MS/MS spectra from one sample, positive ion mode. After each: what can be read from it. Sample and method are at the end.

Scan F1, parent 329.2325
55.0545 = 9 (C4H7+); 57.0702 = 7 (C4H9+); 67.0544 = 14 (C5H7+); 69.0699 = 18 (C5H9+); 71.0492 = 10 (C4H7O+); 79.0541 = 8 (C6H7+); 81.0699 = 21 (C6H9+); 83.0490 = 12 (C5H7O+); 83.0855 = 14 (C6H11+); 93.0700 = 17 (C7H9+); 95.0856 = 28 (C7H11+); 97.0648 = 25 (C6H9O+); 98.9843 = 21; 107.0855 = 18 (C8H11+); 109.1012 = 15 (C8H13+); 111.0805 = 7 (C7H11O+); 113.0598 = 19 (C6H9O2+); 119.0856 = 8 (C9H11+); 121.1011 = 18 (C9H13+); 123.1164 = 8 (C9H15+); 125.0597 = 12 (C7H9O2+); 131.0854 = 8 (C10H11+); 133.1012 = 7 (C10H13+); 135.1166 = 16 (C10H15+); 145.1008 = 8 (C11H13+); 177.1634 = 9 (C13H21+); 195.1743 = 58 (C13H23O+); 201.1642 = 7 (C15H21+); 211.1483 = 10 (C16H19+); 237.1854 = 23 (C15H25O2+); 247.1693 = 16 (C16H23O2+); 265.1796 = 71 (C16H25O3+); 269.2106 = 10 (C16H29O3+); 279.2325 = 8; 283.1904 = 100 (C16H27O4+); 311.2730 = 10
Result: C18H33O5+; most likely C18H32O5 as [M+H]+. No structure assigned. (p = 0.88). It comes off at 5.6 min.

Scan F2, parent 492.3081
55.0545 = 14 (C4H7+); 57.0338 = 11 (C3H5O+); 57.0702 = 5 (C4H9+); 58.0654 = 42 (C3H8N+); 67.0543 = 25 (C5H7+); 69.0700 = 20 (C5H9+); 79.0542 = 8 (C6H7+); 81.0699 = 35 (C6H9+); 83.0855 = 16 (C6H11+); 91.0543 = 7 (C7H7+); 93.0700 = 9 (C7H9+); 95.0856 = 41 (C7H11+); 97.0649 = 13 (C6H9O+); 97.1012 = 11 (C7H13+); 105.0699 = 5 (C8H9+); 107.0855 = 6 (C8H11+); 109.1011 = 20 (C8H13+); 119.0855 = 7 (C9H11+); 121.1012 = 9 (C9H13+); 123.1167 = 9 (C9H15+); 129.0545 = 17 (C6H9O3+); 133.1012 = 9 (C10H13+); 147.1169 = 6 (C11H15+); 156.0422 = 6 (C3H11NO4P+); 161.1325 = 12 (C12H17+); 163.1479 = 4 (C12H19+); 175.1484 = 5 (C13H19+); 245.2263 = 20 (C18H29+); 337.2740 = 100 (C21H37O3+)
Result: C24H47NO7P+; most likely C24H46NO7P as [M+H]+. No structure assigned. Class: Glycerophospholipids. (p = 0.82). It comes off at 5.6 min.
Ranked candidates for C24H46NO7P [M+H]+: CCCCCC=CCC=CCCCCCCCC(=O)OC(CO)COP(=O)(O)OCCNC (in silico) (0.09) | CCCCCC=CCC=CCCCCCCCC(=O)OCC(O)COP(=O)(O)OCCNC (in silico) (0.06) | not listed (0.85)

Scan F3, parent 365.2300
67.0543 = 1 (C5H7+); 69.0698 = 2 (C5H9+); 71.0492 = 1 (C4H7O+); 71.0858 = 1 (C5H11+); 79.0542 = 1 (C6H7+); 81.0696 = 1 (C6H9+); 83.0856 = 1 (C6H11+); 85.0648 = 1 (C5H9O+); 93.0698 = 1 (C7H9+); 95.0857 = 1 (C7H11+); 97.0650 = 1 (C6H9O+); 109.1010 = 1 (C8H13+); 119.0855 = 1 (C9H11+); 121.1009 = 1 (C9H13+); 133.1011 = 1 (C10H13+); 147.1174 = 1 (C11H15+); 149.1327 = 1 (C11H17+); 153.0521 = 1 (C6H10NaO3+); 173.1328 = 1 (C13H17+); 179.1043 = 1 (C9H16NaO2+); 193.1587 = 1 (C13H21O+); 237.1096 = 1 (C11H18NaO4+); 243.0978 = 1; 246.7489 = 1; 249.1461 = 1 (C13H22NaO3+); 293.2105 = 1 (C18H29O3+); 305.2092 = 1 (C17H30NaO3+); 307.1892 = 1; 333.2050 = 1 (C18H30NaO4+); 333.2427 = 1; 365.2293 = 100 (C19H34NaO5+ precursor)
Result: Tentative composition C19H34NaO5+. (p = 0.77). It comes off at 5.6 min.

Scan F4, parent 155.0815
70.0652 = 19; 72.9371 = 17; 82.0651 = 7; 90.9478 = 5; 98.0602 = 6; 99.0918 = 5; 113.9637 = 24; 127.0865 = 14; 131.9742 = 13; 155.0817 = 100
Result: The ion is C7H11N2O2+. It comes off at 5.7 min.

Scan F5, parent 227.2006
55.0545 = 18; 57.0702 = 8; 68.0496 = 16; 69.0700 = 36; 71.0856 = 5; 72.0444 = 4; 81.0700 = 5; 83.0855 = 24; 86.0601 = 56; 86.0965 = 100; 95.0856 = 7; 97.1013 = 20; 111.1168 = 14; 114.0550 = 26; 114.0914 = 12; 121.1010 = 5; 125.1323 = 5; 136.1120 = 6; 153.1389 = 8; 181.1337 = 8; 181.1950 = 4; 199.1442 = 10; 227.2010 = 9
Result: Small ions: 153.1389 C9H17N2+, 125.1323 C9H17+, 111.1168 C8H15+, 97.1013 C7H13+, 95.0856 C7H11+, 83.0855 C6H11+, 71.0856 C5H11+, 69.0700 C5H9+, 57.0702 C4H9+, 55.0545 C4H7+. No confident formula. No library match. It comes off at 5.7 min.

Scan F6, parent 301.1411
55.0543 = 8 (C4H7+); 56.9649 = 4; 57.0702 = 13 (C4H9+); 67.0543 = 18 (C5H7+); 69.0697 = 12 (C5H9+); 79.0540 = 8 (C6H7+); 81.0697 = 22 (C6H9+); 83.0491 = 8 (C5H7O+); 83.0853 = 9 (C6H11+); 89.0597 = 4; 91.0541 = 6 (C7H7+); 93.0698 = 13 (C7H9+); 95.0856 = 31 (C7H11+); 97.0648 = 6 (C6H9O+); 97.1010 = 7 (C7H13+); 107.0853 = 12 (C8H11+); 109.1011 = 18 (C8H13+); 111.0798 = 5 (C7H11O+); 117.0699 = 4 (C9H9+); 119.0853 = 11 (C9H11+); 121.1012 = 15 (C9H13+); 123.1163 = 7 (C9H15+); 131.0853 = 7 (C10H11+); 133.1010 = 6 (C10H13+); 135.1163 = 11 (C10H15+); 145.1011 = 6 (C11H13+); 147.1164 = 5 (C11H15+); 149.1322 = 5 (C11H17+); 163.1484 = 5 (C12H19+); 173.1332 = 7 (C13H17+); 191.1793 = 4; 201.1637 = 9; 209.1899 = 4; 237.1849 = 47; 245.0784 = 7 (C12H14NaO4+); 301.1405 = 100 (C16H22NaO4+ precursor)
Result: C16H22NaO4+; most likely C16H22O4 as [M+Na]+. No structure assigned. (p = 0.77). It comes off at 5.8 min.

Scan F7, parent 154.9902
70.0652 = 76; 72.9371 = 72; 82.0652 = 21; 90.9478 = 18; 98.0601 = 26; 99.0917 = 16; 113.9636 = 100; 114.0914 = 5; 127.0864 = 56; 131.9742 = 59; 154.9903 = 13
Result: Reads as iron adduct ion (FeC4H7N2O+). (p = 0.95). It comes off at 5.8 min.

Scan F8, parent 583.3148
55.0545 = 26 (C4H7+); 57.0338 = 8 (C3H5O+); 57.0702 = 20 (C4H9+); 67.0544 = 39 (C5H7+); 69.0700 = 53 (C5H9+); 71.0856 = 14 (C5H11+); 79.0542 = 13 (C6H7+); 81.0699 = 57 (C6H9+); 83.0855 = 48 (C6H11+); 85.0647 = 4 (C5H9O+); 85.1010 = 8 (C6H13+); 93.0700 = 20 (C7H9+); 95.0856 = 55 (C7H11+); 97.0650 = 13 (C6H9O+); 97.1013 = 38 (C7H13+); 107.0856 = 16 (C8H11+); 109.0287 = 7 (C6H5O2+); 109.1012 = 34 (C8H13+); 111.0805 = 8 (C7H11O+); 111.1168 = 12 (C8H15+); 121.1012 = 50 (C9H13+); 123.1166 = 13 (C9H15+); 127.0387 = 6 (C6H7O3+); 135.1167 = 41 (C10H15+); 137.1327 = 6 (C10H17+); 139.1118 = 5 (C9H15O+); 149.1324 = 20 (C11H17+); 151.1483 = 8 (C11H19+); 163.1475 = 9 (C12H19+); 165.1638 = 8 (C12H21+); 177.1636 = 5 (C13H21+); 191.0008 = 5 (C6H7O5S+); 247.2422 = 64 (C18H31+); 265.2525 = 100 (C18H33O+); 283.2639 = 6 (C18H35O2+); 339.2897 = 91 (C21H39O3+)
Result: A weak lead: SQMG 18:1, C27H50O11S, [M+H]+. (p = 0.56). It comes off at 5.8 min.

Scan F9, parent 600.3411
55.0546 = 21 (C4H7+); 57.0338 = 4 (C3H5O+); 57.0702 = 14 (C4H9+); 67.0544 = 27 (C5H7+); 69.0700 = 36 (C5H9+); 71.0856 = 12 (C5H11+); 79.0543 = 8 (C6H7+); 81.0699 = 39 (C6H9+); 83.0855 = 34 (C6H11+); 85.1013 = 8 (C6H13+); 93.0700 = 15 (C7H9+); 95.0856 = 43 (C7H11+); 97.0648 = 9 (C6H9O+); 97.1013 = 27 (C7H13+); 107.0856 = 14 (C8H11+); 109.1012 = 26 (C8H13+); 111.0804 = 6 (C7H11O+); 111.1167 = 11 (C8H15+); 121.1012 = 38 (C9H13+); 123.1168 = 11 (C9H15+); 127.0385 = 5 (C6H7O3+); 135.1167 = 33 (C10H15+); 137.1323 = 5 (C10H17+); 139.1116 = 5 (C9H15O+); 149.1326 = 15 (C11H17+); 151.1482 = 6 (C11H19+); 163.1481 = 9 (C12H19+); 165.1641 = 6 (C12H21+); 177.1634 = 4 (C13H21+); 247.2421 = 51 (C18H31+); 265.2524 = 97 (C18H33O+); 283.2632 = 10 (C18H35O2+); 339.2898 = 100 (C21H39O3+); 357.3005 = 8 (C21H41O4+)
Result: A weak lead: SQMG 18:1, C27H50O11S, [M+NH4]+. (p = 0.57). It comes off at 5.8 min.

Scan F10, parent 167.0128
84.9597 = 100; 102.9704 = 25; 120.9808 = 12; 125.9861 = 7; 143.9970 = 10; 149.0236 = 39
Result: Likely inorganic or metal-containing ion. This scan alone may not settle the call. (p = 0.78). It comes off at 5.9 min.

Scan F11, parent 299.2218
55.0545 = 25 (C4H7+); 57.0702 = 19 (C4H9+); 67.0543 = 31 (C5H7+); 69.0700 = 39 (C5H9+); 79.0541 = 21 (C6H7+); 81.0699 = 47 (C6H9+); 83.0855 = 37 (C6H11+); 91.0544 = 14 (C7H7+); 93.0700 = 38 (C7H9+); 95.0856 = 50 (C7H11+); 97.0649 = 15 (C6H9O+); 97.1013 = 27 (C7H13+); 105.0698 = 13 (C8H9+); 107.0856 = 32 (C8H11+); 109.1012 = 30 (C8H13+); 111.0805 = 9 (C7H11O+); 111.1167 = 11 (C8H15+); 119.0857 = 27 (C9H11+); 121.1011 = 54 (C9H13+); 123.0803 = 12 (C8H11O+); 123.1168 = 19 (C9H15+); 131.0857 = 11 (C10H11+); 133.1012 = 29 (C10H13+); 135.1169 = 23 (C10H15+); 137.0965 = 15 (C9H13O+); 137.1326 = 8 (C10H17+); 147.1170 = 37 (C11H15+); 151.1119 = 14 (C10H15O+); 161.1326 = 8 (C12H17+); 203.1796 = 40 (C15H23+); 213.1644 = 20 (C16H21+); 221.1904 = 31 (C15H25O+); 231.1745 = 14 (C16H23O+); 249.1851 = 100 (C16H25O2+); 267.1954 = 15 (C16H27O3+); 285.2064 = 91 (C16H29O4+)
Result: A weak lead: FA 16:2;O2 methyl ester, C17H30O4, [M+H]+. (p = 0.55). It comes off at 5.9 min.

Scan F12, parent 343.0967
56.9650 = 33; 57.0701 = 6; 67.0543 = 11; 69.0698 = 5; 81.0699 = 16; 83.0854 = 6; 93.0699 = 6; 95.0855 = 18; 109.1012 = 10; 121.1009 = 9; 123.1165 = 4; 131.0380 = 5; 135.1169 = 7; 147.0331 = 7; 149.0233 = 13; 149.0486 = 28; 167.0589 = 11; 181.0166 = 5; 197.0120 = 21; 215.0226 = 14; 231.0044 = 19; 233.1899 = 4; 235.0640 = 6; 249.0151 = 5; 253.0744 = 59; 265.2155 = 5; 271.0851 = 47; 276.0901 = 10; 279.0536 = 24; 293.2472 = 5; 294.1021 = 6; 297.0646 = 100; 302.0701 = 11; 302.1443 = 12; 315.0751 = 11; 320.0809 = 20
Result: Small ions: 135.1169 C10H15+, 121.1009 C9H13+, 109.1012 C8H13+, 95.0855 C7H11+, 93.0699 C7H9+, 83.0854 C6H11+, 81.0699 C6H9+, 69.0698 C5H9+, 67.0543 C5H7+, 57.0701 C4H9+. No confident formula. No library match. It comes off at 5.9 min.

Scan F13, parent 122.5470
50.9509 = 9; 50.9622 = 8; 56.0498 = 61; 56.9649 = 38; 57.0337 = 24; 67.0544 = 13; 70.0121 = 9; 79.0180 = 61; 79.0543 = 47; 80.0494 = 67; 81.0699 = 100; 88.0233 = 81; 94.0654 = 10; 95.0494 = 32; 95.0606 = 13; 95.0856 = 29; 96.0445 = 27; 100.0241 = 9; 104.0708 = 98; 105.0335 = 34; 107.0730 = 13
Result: No confident formula. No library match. It comes off at 6.0 min.

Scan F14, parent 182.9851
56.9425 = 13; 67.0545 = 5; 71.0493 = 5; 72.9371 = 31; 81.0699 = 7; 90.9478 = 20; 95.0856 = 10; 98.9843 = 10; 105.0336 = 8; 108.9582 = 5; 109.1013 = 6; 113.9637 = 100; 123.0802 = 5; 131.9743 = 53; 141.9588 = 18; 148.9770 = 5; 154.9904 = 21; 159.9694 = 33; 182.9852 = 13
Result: Likely inorganic or metal-containing ion. This scan alone may not settle the call. (p = 0.78). It comes off at 6.1 min.

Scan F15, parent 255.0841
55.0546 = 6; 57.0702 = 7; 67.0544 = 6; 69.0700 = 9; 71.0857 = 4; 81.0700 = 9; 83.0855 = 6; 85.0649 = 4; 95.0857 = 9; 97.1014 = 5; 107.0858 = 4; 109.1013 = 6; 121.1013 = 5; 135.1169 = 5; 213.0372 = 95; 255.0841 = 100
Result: Losses from the precursor: C3H6 to 213.0372. Formula candidates: C16H15OS+ 0.58; C10H16NaO6+ 0.25. Top candidate: [M+H]+ of C16H14OS. If C16H15OS+: assigned ions: 213.0372 C13H9OS+, 107.0858 C8H11+, 85.0649 C5H9O+, 81.0700 C6H9+, 69.0700 C5H9+, 67.0544 C5H7+, 57.0702 C4H9+, 55.0546 C4H7+. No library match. It comes off at 6.1 min.

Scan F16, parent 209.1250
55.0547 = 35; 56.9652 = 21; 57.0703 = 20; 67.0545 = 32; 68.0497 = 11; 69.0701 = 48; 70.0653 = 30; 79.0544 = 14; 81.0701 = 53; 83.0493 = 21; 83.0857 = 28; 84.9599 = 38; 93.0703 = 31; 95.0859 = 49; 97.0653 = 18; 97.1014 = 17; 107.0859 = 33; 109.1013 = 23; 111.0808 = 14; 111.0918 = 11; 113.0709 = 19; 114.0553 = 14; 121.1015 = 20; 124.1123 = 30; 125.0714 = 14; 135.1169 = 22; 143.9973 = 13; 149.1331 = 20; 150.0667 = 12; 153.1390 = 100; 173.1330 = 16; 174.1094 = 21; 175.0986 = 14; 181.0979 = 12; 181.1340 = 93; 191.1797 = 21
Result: Small ions: 153.1390 C9H17N2+, 149.1331 C11H17+, 135.1169 C10H15+, 124.1123 C8H14N+, 114.0553 C5H8NO2+, 113.0709 C5H9N2O+, 111.0918 C6H11N2+, 111.0808 C7H11O+, 109.1013 C8H13+, 97.1014 C7H13+, 97.0653 C6H9O+, 95.0859 C7H11+, 83.0857 C6H11+, 83.0493 C5H7O+, 81.0701 C6H9+, 70.0653 C4H8N+, 69.0701 C5H9+, 68.0497 C4H6N+, 67.0545 C5H7+, 57.0703 C4H9+, 55.0547 C4H7+. No confident formula. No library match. It comes off at 6.2 min.

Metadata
Source: Labrenzia alba
Instrument: Q Exactive Plus
Preparation in this study: Bacterial cultures extracted with ethyl acetate; Q Exactive Plus, electrospray positive mode.
Study design: Extracts of marine coral-associated bacterial isolates grown on different media were profiled by LC-MS/MS for molecular networking. The design is a survey of isolates rather than a controlled comparison.
Sample: method: Q Exactive Plus, positive ESI; material: bacterial culture extract from marine coral isolate; extract: ethyl acetate
Data set: 18 Bacterial Strains 03092020
